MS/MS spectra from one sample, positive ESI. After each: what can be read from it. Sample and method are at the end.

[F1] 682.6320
109.0999; 1028
119.0861; 1000 = C9H11+
133.1008; 695 = C10H13+
262.2508; 1653
280.2647; 3833 = C18H34NO+
282.1323; 1320
283.2621; 1000
298.2787; 2084
299.2645; 1014
316.3092; 750
363.1794; 681
628.6068; 1125
646.6090; 1847
664.6233; 9971 = C42H82NO4+ (H2O lost)
665.6339; 3013
666.6151; 944
666.6586; 681
682.6375; 10000 = precursor
-> Likely formula C42H83NO5 ([M+H]+, ion C42H84NO5+). A better scan would help confirm this. Estimated probability 0.79. RT = 8.3 min

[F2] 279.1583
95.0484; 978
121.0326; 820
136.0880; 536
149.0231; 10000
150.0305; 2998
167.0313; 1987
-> Fragments with one fitting formula: 150.0305 C6H4N3O2+, 149.0231 C8H5O3+. Often a marker: 149.0231 (phthalate); isomers are possible. Candidate ion formulas, none certain: C16H23O4+ (score 0.17, explains 33%). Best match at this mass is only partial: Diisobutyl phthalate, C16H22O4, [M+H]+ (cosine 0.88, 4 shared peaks). RT = 7.3 min

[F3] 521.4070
283.2632; 10000 = C18H35O2+
284.2639; 1466
463.3081; 421
517.8392; 511
518.3408; 2026
519.3295; 528
-> Tentatively CCCCCCCCCCCCCCCC(=O)OCCOCCOCCOCCOCCOCCO or a related isomer (C28H56O8, [M+H]+). Likely class: Fatty Acyls. Estimated probability 0.63. RT = 5.8 min.
Possible structures for C28H56O8 [M+H]+ (probability): 0.63 CCCCCCCCCCCCCCCC(=O)OCCOCCOCCOCCOCCOCCO; 0.37 something else

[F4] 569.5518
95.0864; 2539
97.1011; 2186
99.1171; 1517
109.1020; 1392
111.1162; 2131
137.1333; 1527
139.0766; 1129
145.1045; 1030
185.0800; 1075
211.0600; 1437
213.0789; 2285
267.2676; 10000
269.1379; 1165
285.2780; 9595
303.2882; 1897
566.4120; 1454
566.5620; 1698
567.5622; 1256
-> Tentative composition C36H73O4+. A better scan would help confirm this. RT = 7.2 min

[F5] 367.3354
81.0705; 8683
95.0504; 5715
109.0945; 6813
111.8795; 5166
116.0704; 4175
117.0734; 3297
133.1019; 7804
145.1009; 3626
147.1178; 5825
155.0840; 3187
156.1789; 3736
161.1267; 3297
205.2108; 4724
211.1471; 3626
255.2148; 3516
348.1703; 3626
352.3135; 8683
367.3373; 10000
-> Tentative composition C27H43+. RT = 7.1 min

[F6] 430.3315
97.1019; 575 = C7H13+
120.0810; 9424 = C8H10N+
121.0846; 818
165.0915; 540 = C10H13O2+
166.0860; 10000 = C9H12NO2+
167.0898; 1111
-> Tentatively the lipid FA 18:1 amide of phenylalanine (C27H43NO3, [M+H]+). Estimated probability 0.52. RT = 6.3 min

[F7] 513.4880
81.0703; 2316 = C6H9+
83.0855; 1827 = C6H11+
85.1015; 2281 = C6H13+
89.0612; 621
95.0854; 3018 = C7H11+
97.1011; 1259 = C7H13+
103.0750; 745 = C5H11O2+
109.1006; 1923 = C8H13+
111.1169; 788 = C8H15+
123.1171; 1901 = C9H15+
137.1333; 873 = C10H17+
142.0265; 8618
239.2364; 7979 = C16H31O+
240.2400; 1203
257.2469; 10000
258.2455; 1118
275.2589; 3347 = C16H35O3+
369.3503; 766
-> Tentative composition C32H65O4+. Estimated probability 0.76. RT = 6.5 min

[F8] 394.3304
81.0698; 497 = C6H9+
86.0970; 10000 = C5H12N+
132.1023; 8018 = C6H14NO2+
133.1009; 1583 = C10H13+
245.2217; 440
263.2453; 582
-> Tentatively the lipid FA 18:2 amide of leucine (C24H43NO3, [M+H]+). A better scan would help confirm this. Estimated probability 0.60. RT = 5.8 min

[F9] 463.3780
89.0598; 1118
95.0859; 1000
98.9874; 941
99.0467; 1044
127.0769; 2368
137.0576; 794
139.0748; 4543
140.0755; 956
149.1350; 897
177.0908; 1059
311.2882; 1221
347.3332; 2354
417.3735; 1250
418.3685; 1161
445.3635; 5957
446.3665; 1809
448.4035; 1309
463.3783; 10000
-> Tentative composition C29H51O4+. RT = 7.1 min

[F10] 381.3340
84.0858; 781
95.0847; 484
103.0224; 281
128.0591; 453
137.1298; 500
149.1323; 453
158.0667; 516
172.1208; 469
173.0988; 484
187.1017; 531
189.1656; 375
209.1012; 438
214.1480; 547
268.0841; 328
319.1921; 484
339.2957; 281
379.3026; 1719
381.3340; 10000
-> Tentative composition C22H46NaO3+. Another ion of the same compound would help confirm this. RT = 7.5 min

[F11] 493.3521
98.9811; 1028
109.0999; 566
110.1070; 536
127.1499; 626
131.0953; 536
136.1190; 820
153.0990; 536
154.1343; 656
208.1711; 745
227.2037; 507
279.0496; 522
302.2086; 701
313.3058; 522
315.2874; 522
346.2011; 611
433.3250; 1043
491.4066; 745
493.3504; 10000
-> Fragments with one fitting formula: 154.1343 C8H16N3+. RT = 6.8 min

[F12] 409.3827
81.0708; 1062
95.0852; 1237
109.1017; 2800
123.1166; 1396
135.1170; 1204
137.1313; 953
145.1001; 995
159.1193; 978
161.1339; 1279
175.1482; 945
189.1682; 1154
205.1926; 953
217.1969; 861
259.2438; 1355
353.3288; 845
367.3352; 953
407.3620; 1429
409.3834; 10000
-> The ion is C30H49+. RT = 8.3 min

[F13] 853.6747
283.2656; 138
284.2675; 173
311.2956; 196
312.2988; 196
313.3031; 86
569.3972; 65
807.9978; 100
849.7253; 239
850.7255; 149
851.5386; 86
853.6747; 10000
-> The ion is C48H94NaO10+. Another ion of the same compound would help confirm this. RT = 10.0 min

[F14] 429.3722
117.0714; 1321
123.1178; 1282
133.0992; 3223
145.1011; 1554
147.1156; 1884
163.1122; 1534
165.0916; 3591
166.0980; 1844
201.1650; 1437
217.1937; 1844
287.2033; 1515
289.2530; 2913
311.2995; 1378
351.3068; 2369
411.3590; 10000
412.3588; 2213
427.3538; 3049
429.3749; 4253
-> Tentative composition C29H49O2+. RT = 7.1 min

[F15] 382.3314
97.1025; 514
111.1163; 425 = C8H15+
118.0858; 10000 = C5H12NO2+
119.0888; 421
336.3217; 1333
382.3310; 823 = precursor
-> Tentatively the lipid FA 18:1 amide of valine (C23H43NO3, [M+H]+). A better scan would help confirm this. Estimated probability 0.69. RT = 6.1 min

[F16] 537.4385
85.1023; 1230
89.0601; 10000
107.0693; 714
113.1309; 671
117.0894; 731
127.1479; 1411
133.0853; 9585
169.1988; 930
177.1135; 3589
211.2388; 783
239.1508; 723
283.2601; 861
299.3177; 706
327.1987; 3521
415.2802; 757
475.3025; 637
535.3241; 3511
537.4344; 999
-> Fragments with one fitting formula: 127.1479 C9H19+, 89.0601 C4H9O2+. Often a marker: 89.0601 (polyethylene glycol unit); isomers are possible. RT = 5.7 min

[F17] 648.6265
252.2695; 688 = C17H34N+
264.2686; 10000 = C18H34N+
265.2738; 1473
282.2850; 845
612.6024; 977
613.6137; 441
630.6188; 5083 = C42H80NO2+ (H2O lost)
631.6216; 2405
632.6277; 837
-> Tentatively the lipid Cer 42:2;O2 (C42H81NO3, [M+H]+). Estimated probability 0.59. RT = 9.6 min

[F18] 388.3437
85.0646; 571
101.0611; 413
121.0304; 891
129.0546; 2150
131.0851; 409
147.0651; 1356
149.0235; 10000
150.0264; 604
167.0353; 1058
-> Fragments with one fitting formula: 129.0546 C6H9O3+, 85.0646 C5H9O+. RT = 7.2 min

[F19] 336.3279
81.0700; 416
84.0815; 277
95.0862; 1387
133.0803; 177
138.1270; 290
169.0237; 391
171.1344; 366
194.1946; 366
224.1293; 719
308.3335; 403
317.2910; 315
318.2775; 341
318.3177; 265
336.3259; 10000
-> Precursor loses H2O to 318.3177, CO to 308.3335. Fragments with one fitting formula: 81.0700 C6H9+. RT = 7.7 min

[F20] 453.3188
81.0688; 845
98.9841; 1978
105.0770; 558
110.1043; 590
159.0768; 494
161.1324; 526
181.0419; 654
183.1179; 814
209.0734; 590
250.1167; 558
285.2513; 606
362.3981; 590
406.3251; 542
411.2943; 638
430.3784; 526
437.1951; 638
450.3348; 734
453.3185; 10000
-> Tentative composition C24H46NaO6+. Another ion of the same compound would help confirm this. RT = 6.7 min

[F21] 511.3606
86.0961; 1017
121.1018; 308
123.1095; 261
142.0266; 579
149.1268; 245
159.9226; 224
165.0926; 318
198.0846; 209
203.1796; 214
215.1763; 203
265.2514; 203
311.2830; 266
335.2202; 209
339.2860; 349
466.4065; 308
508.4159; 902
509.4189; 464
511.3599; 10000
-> Fragments with one fitting formula: 121.1018 C9H13+, 86.0961 C5H12N+. Often a marker: 86.0961 (leucine or isoleucine immonium); isomers are possible. RT = 7.2 min

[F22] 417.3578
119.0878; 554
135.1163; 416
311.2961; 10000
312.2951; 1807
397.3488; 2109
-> Likely formula C24H48O5 ([M+H]+, ion C24H49O5+). RT = 6.9 min

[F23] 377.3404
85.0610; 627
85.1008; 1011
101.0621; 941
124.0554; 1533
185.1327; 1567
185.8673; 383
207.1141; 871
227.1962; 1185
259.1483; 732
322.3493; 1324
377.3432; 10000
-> Tentative composition C25H45O2+. A better scan would help confirm this. RT = 8.1 min

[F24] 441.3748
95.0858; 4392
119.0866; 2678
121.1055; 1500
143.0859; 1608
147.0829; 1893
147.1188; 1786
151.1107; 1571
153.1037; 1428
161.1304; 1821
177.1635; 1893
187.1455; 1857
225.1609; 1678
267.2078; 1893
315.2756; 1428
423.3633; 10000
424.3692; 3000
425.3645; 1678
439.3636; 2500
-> Fragments with one fitting formula: 143.0859 C11H11+, 95.0858 C7H11+. RT = 6.9 min

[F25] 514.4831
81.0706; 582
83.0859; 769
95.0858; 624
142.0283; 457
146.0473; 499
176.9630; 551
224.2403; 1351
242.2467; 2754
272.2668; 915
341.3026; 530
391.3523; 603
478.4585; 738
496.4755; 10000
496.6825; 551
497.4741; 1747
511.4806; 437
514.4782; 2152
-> Tentative composition C31H64NO4+. The call may need more than this one scan. RT = 7.6 min

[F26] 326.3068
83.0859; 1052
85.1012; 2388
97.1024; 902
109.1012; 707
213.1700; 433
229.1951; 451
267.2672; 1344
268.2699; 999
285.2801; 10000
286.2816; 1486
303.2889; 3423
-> Fragments with one fitting formula: 109.1012 C8H13+, 85.1012 C6H13+, 83.0859 C6H11+. RT = 7.2 min

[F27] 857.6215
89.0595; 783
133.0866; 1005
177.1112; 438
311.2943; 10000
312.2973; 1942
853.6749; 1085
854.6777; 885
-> Fragments with one fitting formula: 133.0866 C6H13O3+, 89.0595 C4H9O2+. RT = 6.0 min

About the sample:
Organism: Homo sapiens
Instrument: maXis
Material: feces (swab extract)
Extract: 90% ethanol
Method: RP C18 LC-MS/MS positive, maXis qTOF
Project: AMG 500 antibiotics 09222016
Accession: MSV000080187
